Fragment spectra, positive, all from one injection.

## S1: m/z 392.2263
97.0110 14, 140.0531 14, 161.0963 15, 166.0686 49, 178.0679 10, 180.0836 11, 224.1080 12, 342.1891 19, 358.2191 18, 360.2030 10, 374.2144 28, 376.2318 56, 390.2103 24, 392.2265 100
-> Tentative composition C22H34NO3S+. Eluted at 1.0 min.

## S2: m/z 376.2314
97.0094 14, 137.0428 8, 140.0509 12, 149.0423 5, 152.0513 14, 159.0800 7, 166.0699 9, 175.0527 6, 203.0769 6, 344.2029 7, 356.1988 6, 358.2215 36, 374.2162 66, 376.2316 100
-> Tentative composition C22H34NO2S+. Possibly formed in the source. Eluted at 1.0 min.

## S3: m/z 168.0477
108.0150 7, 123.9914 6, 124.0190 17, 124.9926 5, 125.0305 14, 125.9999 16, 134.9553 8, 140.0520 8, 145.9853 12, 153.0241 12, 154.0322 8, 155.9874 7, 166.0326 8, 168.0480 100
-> Tentative composition C8H10NOS+. Eluted at 1.1 min.

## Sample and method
Organism or sample type: Cyanobacteria
Mass spectrometer: maXis
Dataset: Cyanobacteria Plate 32 33 34
Keywords: cyanobacterial extracts
MassIVE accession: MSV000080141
